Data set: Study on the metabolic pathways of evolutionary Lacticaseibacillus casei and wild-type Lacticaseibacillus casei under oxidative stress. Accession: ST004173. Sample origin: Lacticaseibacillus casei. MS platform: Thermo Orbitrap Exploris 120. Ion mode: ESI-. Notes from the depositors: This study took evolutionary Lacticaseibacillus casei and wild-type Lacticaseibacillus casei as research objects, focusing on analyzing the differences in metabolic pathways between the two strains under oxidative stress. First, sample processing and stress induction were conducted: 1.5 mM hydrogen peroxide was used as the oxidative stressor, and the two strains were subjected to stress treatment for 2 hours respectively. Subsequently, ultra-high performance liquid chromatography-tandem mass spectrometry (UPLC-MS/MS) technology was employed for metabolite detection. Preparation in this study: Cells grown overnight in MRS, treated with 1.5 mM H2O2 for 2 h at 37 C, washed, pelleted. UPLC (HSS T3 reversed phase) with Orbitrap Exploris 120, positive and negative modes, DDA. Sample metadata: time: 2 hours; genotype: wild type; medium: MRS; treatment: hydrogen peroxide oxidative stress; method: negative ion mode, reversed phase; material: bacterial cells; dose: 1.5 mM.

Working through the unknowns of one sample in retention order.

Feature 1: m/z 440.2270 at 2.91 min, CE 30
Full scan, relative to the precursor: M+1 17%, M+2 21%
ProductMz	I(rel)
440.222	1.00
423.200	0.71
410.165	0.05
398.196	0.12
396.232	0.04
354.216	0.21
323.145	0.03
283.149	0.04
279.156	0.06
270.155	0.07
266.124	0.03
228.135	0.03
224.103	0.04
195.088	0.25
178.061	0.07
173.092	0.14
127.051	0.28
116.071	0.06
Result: Tentative formulas, best first: C18H30N7O6- (84% of fragment height). Losses from the precursor: NH3 to 423.200. Low-mass fragments fit 127.051 C5H7N2O2-, 116.071 C5H10NO2-.

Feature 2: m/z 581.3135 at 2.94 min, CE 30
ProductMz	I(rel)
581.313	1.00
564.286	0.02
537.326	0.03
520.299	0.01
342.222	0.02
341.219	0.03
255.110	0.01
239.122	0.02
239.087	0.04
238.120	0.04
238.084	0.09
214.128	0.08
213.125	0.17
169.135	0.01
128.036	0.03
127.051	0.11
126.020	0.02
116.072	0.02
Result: Likely formula C26H43N7O8 ([M-H]-, ion C26H42N7O8-). What was isolated is the M+1 isotope of that ion.

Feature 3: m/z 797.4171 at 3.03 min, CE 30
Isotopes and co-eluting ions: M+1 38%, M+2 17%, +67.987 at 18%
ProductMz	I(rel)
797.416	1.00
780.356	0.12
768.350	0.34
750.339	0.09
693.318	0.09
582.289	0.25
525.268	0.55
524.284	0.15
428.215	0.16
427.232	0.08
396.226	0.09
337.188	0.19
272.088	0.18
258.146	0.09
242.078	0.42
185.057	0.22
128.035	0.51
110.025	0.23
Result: Low-mass fragments fit 128.035 C5H6NO3-, 110.025 C5H4NO2-.

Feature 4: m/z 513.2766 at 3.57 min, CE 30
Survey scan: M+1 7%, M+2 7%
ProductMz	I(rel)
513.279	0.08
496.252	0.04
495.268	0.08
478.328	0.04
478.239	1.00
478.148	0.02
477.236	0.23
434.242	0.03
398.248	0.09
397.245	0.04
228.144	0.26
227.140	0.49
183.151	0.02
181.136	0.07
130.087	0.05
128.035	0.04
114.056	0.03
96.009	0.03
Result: The ion is C23H38N5O8-. What was isolated is the M+1 isotope of that ion.

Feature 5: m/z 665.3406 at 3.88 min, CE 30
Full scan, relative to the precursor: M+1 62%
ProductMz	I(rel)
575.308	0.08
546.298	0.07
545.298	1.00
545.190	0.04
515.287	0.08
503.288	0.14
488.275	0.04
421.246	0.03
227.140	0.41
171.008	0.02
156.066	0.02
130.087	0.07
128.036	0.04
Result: Losses from the precursor: C6H10O5 to 503.288. Low-mass fragments fit 130.087 C6H12NO2-.

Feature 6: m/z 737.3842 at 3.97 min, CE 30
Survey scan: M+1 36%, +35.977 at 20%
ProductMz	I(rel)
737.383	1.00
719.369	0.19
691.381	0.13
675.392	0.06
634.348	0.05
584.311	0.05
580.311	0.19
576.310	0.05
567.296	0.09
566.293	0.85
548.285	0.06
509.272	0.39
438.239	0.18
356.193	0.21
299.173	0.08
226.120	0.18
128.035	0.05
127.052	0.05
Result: Low-mass fragments fit 128.035 C5H6NO3-, 127.052 C5H7N2O2-.

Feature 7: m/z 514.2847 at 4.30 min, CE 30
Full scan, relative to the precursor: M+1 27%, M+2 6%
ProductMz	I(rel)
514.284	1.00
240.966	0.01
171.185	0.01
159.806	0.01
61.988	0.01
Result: Best ion formula, uncertain: C26H44NO7S-.

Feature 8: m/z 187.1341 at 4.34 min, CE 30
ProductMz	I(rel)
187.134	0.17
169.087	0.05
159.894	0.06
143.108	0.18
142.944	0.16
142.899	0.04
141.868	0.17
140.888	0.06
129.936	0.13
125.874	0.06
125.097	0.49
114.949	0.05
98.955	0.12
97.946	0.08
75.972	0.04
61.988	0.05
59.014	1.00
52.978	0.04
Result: Likely formula C10H20O3 ([M-H]-, ion C10H19O3-). The spectrum may be mixed.
Possible structures for C10H20O3 [M-H]- (probability): 3-Hydroxydecanoic acid, CCCCCCCC(O)CC(=O)O (0.20) | not listed (0.80)
Assigned peaks: 59.014 = C2H3O2- | 125.097 = C8H13O- (loss of C2H6O2) | 143.108 = C8H15O2- (loss of C2H4O) | 187.134 = C10H19O3- (precursor)

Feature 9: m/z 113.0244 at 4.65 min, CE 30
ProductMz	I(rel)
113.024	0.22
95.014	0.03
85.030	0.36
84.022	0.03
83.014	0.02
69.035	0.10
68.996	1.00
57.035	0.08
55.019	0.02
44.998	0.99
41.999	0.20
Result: The ion is C5H5O3-. Possibly formed in the source. The spectrum may be mixed.
Assigned peaks: 44.998 = CHO2- (loss of C4H4O) | 57.035 = C3H5O- (loss of C2O2) | 69.035 = C4H5O- (loss of CO2) | 85.030 = C4H5O2- (loss of CO) | 113.024 = C5H5O3- (precursor)

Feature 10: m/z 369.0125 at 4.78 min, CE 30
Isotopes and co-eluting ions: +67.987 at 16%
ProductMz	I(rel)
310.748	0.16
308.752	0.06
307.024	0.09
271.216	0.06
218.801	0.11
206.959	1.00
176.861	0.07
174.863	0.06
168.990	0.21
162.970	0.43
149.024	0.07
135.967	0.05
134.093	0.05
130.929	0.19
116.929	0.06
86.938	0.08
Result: Likely inorganic or metal-containing ion.

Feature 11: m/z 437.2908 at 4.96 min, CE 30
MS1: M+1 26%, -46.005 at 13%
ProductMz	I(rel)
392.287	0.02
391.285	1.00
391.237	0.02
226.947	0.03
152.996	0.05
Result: Tentative formulas, best first: C25H41O6- (47% of fragment height). Losses from the precursor: CH2O2 to 391.285.

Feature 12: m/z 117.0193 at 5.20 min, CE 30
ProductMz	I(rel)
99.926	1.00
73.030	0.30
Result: The ion is C4H5O4-. The spectrum may be mixed.

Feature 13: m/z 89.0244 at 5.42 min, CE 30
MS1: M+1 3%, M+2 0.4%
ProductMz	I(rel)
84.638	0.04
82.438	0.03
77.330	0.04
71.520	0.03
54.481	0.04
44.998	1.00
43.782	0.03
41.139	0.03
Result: The ion is C3H5O3-. This scan alone may not settle the call.
Assigned peaks: 44.998 = CHO2- (loss of C2H4O)

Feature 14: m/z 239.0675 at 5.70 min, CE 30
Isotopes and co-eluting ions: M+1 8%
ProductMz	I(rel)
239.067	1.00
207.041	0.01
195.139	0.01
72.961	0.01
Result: Best ion formula, uncertain: C10H11N2O5-.

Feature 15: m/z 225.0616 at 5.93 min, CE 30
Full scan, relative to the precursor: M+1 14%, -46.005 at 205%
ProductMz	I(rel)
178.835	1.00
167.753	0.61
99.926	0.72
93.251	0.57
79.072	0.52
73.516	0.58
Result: Best ion formula, uncertain: C7H13O8-. Some main peaks are unassigned, so the spectrum may be mixed.

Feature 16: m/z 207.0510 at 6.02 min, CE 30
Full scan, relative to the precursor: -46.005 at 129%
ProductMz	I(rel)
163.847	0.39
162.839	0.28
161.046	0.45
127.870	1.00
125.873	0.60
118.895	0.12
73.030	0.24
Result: The ion is C7H11O7-. Some main peaks are unassigned, so the spectrum may be mixed.

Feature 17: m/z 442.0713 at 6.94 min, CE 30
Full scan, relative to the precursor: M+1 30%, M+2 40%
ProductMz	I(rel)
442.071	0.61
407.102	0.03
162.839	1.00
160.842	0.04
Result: Likely inorganic or metal-containing ion.

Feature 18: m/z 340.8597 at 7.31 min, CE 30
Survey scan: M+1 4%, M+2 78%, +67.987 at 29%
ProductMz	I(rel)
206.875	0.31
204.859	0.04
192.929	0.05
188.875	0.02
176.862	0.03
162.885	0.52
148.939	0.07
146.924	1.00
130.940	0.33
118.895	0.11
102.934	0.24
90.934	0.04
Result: Likely inorganic or metal-containing ion.

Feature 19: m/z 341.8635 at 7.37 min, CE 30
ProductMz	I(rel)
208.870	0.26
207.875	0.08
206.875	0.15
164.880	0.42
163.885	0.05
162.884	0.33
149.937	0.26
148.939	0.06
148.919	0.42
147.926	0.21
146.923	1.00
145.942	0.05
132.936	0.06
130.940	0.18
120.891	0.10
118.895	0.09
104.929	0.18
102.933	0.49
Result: Likely inorganic or metal-containing ion.

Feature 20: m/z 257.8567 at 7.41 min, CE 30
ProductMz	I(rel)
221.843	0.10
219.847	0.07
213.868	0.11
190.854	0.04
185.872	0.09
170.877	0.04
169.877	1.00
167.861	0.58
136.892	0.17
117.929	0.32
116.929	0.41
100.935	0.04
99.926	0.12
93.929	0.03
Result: Likely inorganic or metal-containing ion.
